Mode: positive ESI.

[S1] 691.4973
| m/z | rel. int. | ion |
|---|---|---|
| 117.0890 | 4 |  |
| 133.0871 | 6 | C6H13O3+ |
| 144.0753 | 3 |  |
| 166.0864 | 4 |  |
| 177.1141 | 3 | C8H17O4+ |
| 188.1032 | 4 |  |
| 221.1379 | 7 | C10H21O5+ |
| 377.2170 | 4 |  |
| 485.3436 | 3 | C25H50NaO7+ |
| 691.4941 | 100 | C35H72NaO11+ (precursor) |
Interpretation: C35H72NaO11+; most likely C35H72O11 as [M+Na]+. No structure assigned. This ion alone may not settle the call. Retention 589 s.

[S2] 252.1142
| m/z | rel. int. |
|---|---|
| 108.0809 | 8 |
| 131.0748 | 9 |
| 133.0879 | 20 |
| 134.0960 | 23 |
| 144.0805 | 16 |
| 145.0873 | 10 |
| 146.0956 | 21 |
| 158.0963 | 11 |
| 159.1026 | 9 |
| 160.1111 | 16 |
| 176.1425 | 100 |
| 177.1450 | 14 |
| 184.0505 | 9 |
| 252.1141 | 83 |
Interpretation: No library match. Tentative formulas, best first: C14H19ClNO+ (score 0.38, explains 91%). Retention 852 s.

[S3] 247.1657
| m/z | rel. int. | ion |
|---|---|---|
| 107.0594 | 9 | C6H7N2+ |
| 124.0866 | 100 | C6H10N3+ |
| 125.0882 | 6 |  |
| 148.0860 | 30 | C8H10N3+ (loss of C4H9N3) |
| 165.1128 | 15 | C8H13N4+ (loss of C4H6N2) |
Interpretation: Ion formula probably C12H19N6+. Retention 854 s.

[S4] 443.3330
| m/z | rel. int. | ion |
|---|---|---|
| 311.2939 | 100 | C20H39O2+ |
| 312.2969 | 29 |  |
| 443.3333 | 36 | C23H48NaO6+ (precursor) |
Interpretation: C23H48NaO6+; most likely C23H48O6 as [M+Na]+. No structure assigned. This ion alone may not settle the call. Retention 558 s.

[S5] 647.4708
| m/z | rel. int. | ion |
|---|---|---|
| 133.0864 | 3 | C6H13O3+ |
| 144.0776 | 1 |  |
| 177.1100 | 3 | C8H17O4+ |
| 188.1028 | 1 |  |
| 221.1388 | 2 | C10H21O5+ |
| 421.2434 | 1 | C18H38NaO9+ |
| 647.4705 | 100 | C33H68NaO10+ (precursor) |
Interpretation: C33H68NaO10+; most likely C33H68O10 as [M+Na]+. No structure assigned. Retention 592 s.
Structure candidates for C33H68O10 [M+Na]+, most likely first: CCCCCCCCCCCCCCCOCCOCCOCCOCCOCCOCCOCCOCCOCCO, p=0.39; CCCCCCCCCCCCCOCCOCCOCCOCCOCCOCCOCCOCCOCCOCC, p=0.12; CCCCCCCCCCCCOCC(C)OCC(C)OCC(C)OCCOCCOCCOCCOCCOCCO, p=0.05; something else, p=0.44

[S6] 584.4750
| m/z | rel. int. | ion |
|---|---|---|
| 113.1310 | 8 | C8H17+ |
| 127.1491 | 10 | C9H19+ |
| 133.0862 | 100 | C6H13O3+ |
| 177.1117 | 80 | C8H17O4+ |
| 197.2250 | 15 | C14H29+ |
| 221.1367 | 10 | C10H21O5+ |
| 241.2537 | 10 | C16H33O+ |
| 283.1765 | 14 | C12H27O7+ |
| 285.2796 | 18 | C18H37O2+ |
| 329.3080 | 8 |  |
| 371.2277 | 19 | C16H35O9+ |
| 567.4476 | 26 | C30H63O9+ (loss of NH3) |
| 568.4485 | 12 |  |
| 584.4736 | 19 | C30H66NO9+ (precursor) |
Interpretation: Tentatively CCCCCCCCCCCCCCOCCOCCOCCOCCOCCOCCOCCOCCO or a related isomer (C30H62O9, [M+NH4]+). Retention 571 s.
Structure candidates for C30H62O9 [M+NH4]+, most likely first: CCCCCCCCCCCCCCOCCOCCOCCOCCOCCOCCOCCOCCO, p=0.51; something else, p=0.49

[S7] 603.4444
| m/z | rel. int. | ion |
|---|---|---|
| 133.0872 | 1 |  |
| 144.0736 | 1 |  |
| 166.0915 | 1 |  |
| 177.1116 | 1 |  |
| 221.1403 | 1 |  |
| 377.2188 | 1 | C16H34NaO8+ |
| 603.4437 | 100 | C31H64NaO9+ (precursor) |
Interpretation: C31H64NaO9+; most likely C31H64O9 as [M+Na]+. No structure assigned. A better scan would help confirm this. Retention 597 s.
Structure candidates for C31H64O9 [M+Na]+, most likely first: CCCCCCCCCCCCCOCCOCCOCCOCCOCCOCCOCCOCCOCC, p=0.12; CCCCCCCCCCCCCCCOCCOCCOCCOCCOCCOCCOCCOCCO, p=0.04; CCCCCCCCCCCCOCC(C)OCC(C)OCC(C)OCCOCCOCCOCCOCCO, p=0.03; something else, p=0.81

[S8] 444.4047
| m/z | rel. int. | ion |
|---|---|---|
| 311.2942 | 100 | C20H39O2+ |
| 312.2971 | 24 |  |
| 444.4047 | 13 | C26H54NO4+ (precursor) |
Interpretation: Ion formula probably C26H54NO4+. Retention 559 s.
Structure candidates for C26H54NO4 [M]+, most likely first: CCCCCCCCCCCCCCCCCC(=O)OCC[N+](C)(C)CCOCCO (in silico), p=0.11; something else, p=0.89

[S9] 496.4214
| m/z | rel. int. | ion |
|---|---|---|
| 133.0856 | 100 |  |
| 151.0949 | 10 | C6H15O4+ |
| 177.1122 | 74 |  |
| 178.1154 | 9 |  |
| 195.1224 | 25 | C8H19O5+ |
| 196.1239 | 8 |  |
| 197.2257 | 9 | C14H29+ |
| 239.1488 | 22 | C10H23O6+ |
| 241.2561 | 9 |  |
| 283.1737 | 49 | C12H27O7+ |
| 284.1790 | 9 |  |
| 285.2754 | 11 |  |
| 329.2999 | 10 |  |
| 479.3916 | 21 | C26H55O7+ (loss of NH3) |
Interpretation: C26H58NO7+; most likely C26H54O7 as [M+NH4]+. No structure assigned. A better scan would help confirm this. Retention 576 s.
Structure candidates for C26H54O7 [M+NH4]+, most likely first: 3,6,9,12,15,18-Hexaoxadotriacontan-1-ol, CCCCCCCCCCCCCCOCCOCCOCCOCCOCCOCCO, p=0.42; something else, p=0.58

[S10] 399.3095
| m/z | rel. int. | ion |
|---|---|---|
| 311.2950 | 11 | C20H39O2+ (loss of CH5NaO3) |
| 312.2972 | 2 |  |
| 399.3089 | 100 | C21H44NaO5+ (precursor) |
Interpretation: Tentatively 2-[2-[2-(2-tridecan-7-yloxyethoxy)ethoxy]ethoxy]ethanol, CCCCCCC(CCCCCC)OCCOCCOCCOCCO or a related isomer (C21H44O5, [M+Na]+). Likely class: Organooxygen compounds. This ion alone may not settle the call. Retention 550 s.

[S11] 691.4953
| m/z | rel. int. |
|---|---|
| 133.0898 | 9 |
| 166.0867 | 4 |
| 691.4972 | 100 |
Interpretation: Ion formula probably C35H72NaO11+. This ion alone may not settle the call. Retention 591 s.

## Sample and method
Species named by the depositors: Homo sapiens
Instrument: maXis
Health: no asthma
Material: child mattress dust
Study: Mattress Dust
Tags: asthma
Repository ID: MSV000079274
